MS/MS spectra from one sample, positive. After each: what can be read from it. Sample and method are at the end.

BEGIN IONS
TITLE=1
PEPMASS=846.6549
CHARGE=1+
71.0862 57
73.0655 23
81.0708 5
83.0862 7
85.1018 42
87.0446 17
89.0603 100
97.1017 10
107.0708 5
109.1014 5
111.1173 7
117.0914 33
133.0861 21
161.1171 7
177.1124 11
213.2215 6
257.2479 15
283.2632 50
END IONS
Ion C43H92NO14+, likely [M+NH4]+ of C43H88O14; structure open. Likely class: Organooxygen compounds. Retention 14.4 min.
Peaks:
- 283.2632 C18H35O2+
- 257.2479 C16H33O2+
- 213.2215 C14H29O+
- 177.1124 C8H17O4+
- 161.1171 C8H17O3+
- 133.0861 C6H13O3+
- 117.0914 C6H13O2+
- 111.1173 C8H15+
- 109.1014 C8H13+
- 107.0708 C4H11O3+
- 97.1017 C7H13+
- 89.0603 C4H9O2+
- 87.0446 C4H7O2+
- 85.1018 C6H13+
- 83.0862 C6H11+
- 81.0708 C6H9+
- 73.0655 C4H9O+
- 71.0862 C5H11+

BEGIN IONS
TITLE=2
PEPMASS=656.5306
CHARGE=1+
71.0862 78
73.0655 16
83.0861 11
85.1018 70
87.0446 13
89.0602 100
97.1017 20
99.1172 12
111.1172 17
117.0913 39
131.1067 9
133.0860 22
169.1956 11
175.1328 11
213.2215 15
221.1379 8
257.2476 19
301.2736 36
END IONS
[M+NH4]+ of C34H70O10; a weak lead is CCCCCCCCCCCCCCCCOCCOCCOCCOCCOCCOCCOCCOCCOCCO or something close to it. Likely class: Organooxygen compounds. Retention 14.4 min.
Peaks:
- 301.2736 C18H37O3+
- 257.2476 C16H33O2+
- 213.2215 C14H29O+
- 175.1328 C9H19O3+
- 169.1956 C12H25+
- 131.1067 C7H15O2+
- 117.0913 C6H13O2+
- 111.1172 C8H15+
- 99.1172 C7H15+
- 97.1017 C7H13+
- 87.0446 C4H7O2+
- 85.1018 C6H13+
- 83.0861 C6H11+
- 73.0655 C4H9O+
- 71.0862 C5H11+

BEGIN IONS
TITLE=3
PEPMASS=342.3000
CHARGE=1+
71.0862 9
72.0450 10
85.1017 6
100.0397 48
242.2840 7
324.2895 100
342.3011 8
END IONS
[M+H]+ of C20H39NO3; probably 4-(hexadecylamino)-4-oxobutanoic acid, CCCCCCCCCCCCCCCCNC(=O)CCC(=O)O or a near isomer. Likely class: Fatty Acyls. Retention 14.3 min.
Peaks:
- 342.3011 C20H40NO3+ precursor
- 324.2895 C20H38NO2+ (loss of H2O)
- 242.2840 C16H36N+
- 100.0397 C4H6NO2+
- 85.1017 C6H13+
- 72.0450 C3H6NO+
- 71.0862 C5H11+
Candidates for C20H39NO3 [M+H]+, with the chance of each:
- 0.72 4-(hexadecylamino)-4-oxobutanoic acid, CCCCCCCCCCCCCCCCNC(=O)CCC(=O)O
- 0.28 not listed

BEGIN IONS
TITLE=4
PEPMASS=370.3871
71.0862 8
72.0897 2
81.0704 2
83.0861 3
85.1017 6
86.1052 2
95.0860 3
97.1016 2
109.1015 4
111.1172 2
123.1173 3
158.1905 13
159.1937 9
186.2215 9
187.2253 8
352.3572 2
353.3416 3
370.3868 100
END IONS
[M+H]+ of C23H48N2O; a weak lead is 1-decyl-3-dodecylurea, CCCCCCCCCCCCNC(=O)NCCCCCCCCCC or something close to it. Likely class: Organic carbonic acids and derivatives. The selected precursor is its M+1 isotope peak. Retention 14.3 min.

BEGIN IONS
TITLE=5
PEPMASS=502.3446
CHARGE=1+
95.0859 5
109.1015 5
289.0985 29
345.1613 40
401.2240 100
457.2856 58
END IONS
Small ions: 109.1015 C8H13+, 95.0859 C7H11+. No confident formula. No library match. Retention 14.4 min.

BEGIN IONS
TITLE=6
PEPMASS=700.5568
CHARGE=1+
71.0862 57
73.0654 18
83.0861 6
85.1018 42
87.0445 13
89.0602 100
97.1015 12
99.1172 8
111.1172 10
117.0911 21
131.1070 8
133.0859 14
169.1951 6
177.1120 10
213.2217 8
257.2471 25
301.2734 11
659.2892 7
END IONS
[M+NH4]+ of C36H74O11; a weak lead is CCCCCCCCCCCCCCCCOCCOCCOCCOCCOCCOCCOCCOCCOCCOCCO or something close to it. Likely class: Organooxygen compounds. Retention 14.3 min.
Peaks:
- 301.2734 C18H37O3+
- 213.2217 C14H29O+
- 177.1120 C8H17O4+
- 169.1951 C12H25+
- 133.0859 C6H13O3+
- 131.1070 C7H15O2+
- 117.0911 C6H13O2+
- 111.1172 C8H15+
- 99.1172 C7H15+
- 97.1015 C7H13+
- 89.0602 C4H9O2+
- 87.0445 C4H7O2+
- 85.1018 C6H13+
- 83.0861 C6H11+
- 73.0654 C4H9O+
- 71.0862 C5H11+

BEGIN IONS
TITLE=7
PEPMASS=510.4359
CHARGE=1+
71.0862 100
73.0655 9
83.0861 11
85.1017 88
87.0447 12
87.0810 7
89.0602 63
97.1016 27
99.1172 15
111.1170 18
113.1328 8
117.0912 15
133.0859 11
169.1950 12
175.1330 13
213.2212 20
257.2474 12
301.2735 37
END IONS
[M+NH4]+ of C27H56O7; a weak lead is CCCCCCCCCCCCCCCOCCOCCOCCOCCOCCOCCO or something close to it. Likely class: Organooxygen compounds. Retention 14.2 min.
Peaks:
- 257.2474 C16H33O2+
- 213.2212 C14H29O+
- 175.1330 C9H19O3+
- 169.1950 C12H25+
- 117.0912 C6H13O2+
- 113.1328 C8H17+
- 111.1170 C8H15+
- 99.1172 C7H15+
- 97.1016 C7H13+
- 87.0810 C5H11O+
- 87.0447 C4H7O2+
- 85.1017 C6H13+
- 83.0861 C6H11+
- 73.0655 C4H9O+
- 71.0862 C5H11+
Candidates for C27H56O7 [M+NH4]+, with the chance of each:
- 0.36 CCCCCCCCCCCCCCCOCCOCCOCCOCCOCCOCCO
- 0.05 CCCCCCCCCCCCOCCOCCOCCOCCOCCOCCOC(C)C
- 0.59 not listed

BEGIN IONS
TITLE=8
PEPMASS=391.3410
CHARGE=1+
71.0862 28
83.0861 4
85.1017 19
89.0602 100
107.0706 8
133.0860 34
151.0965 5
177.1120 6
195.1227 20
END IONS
[M+H]+ of C22H46O5; a weak lead is 2-[2-[2-(2-tetradecoxyethoxy)ethoxy]ethoxy]ethanol, CCCCCCCCCCCCCCOCCOCCOCCOCCO or something close to it. Likely class: Organooxygen compounds. Retention 14.3 min.
Peaks:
- 195.1227 C8H19O5+
- 151.0965 C6H15O4+
- 107.0706 C4H11O3+
- 85.1017 C6H13+
- 83.0861 C6H11+
- 71.0862 C5H11+
Candidates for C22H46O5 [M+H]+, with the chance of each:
- 0.64 2-[2-[2-(2-tetradecoxyethoxy)ethoxy]ethoxy]ethanol, CCCCCCCCCCCCCCOCCOCCOCCOCCO
- 0.36 not listed

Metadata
Study organism: Streptomyces
Acquired on: Q Exactive
Extract: methanol
Study: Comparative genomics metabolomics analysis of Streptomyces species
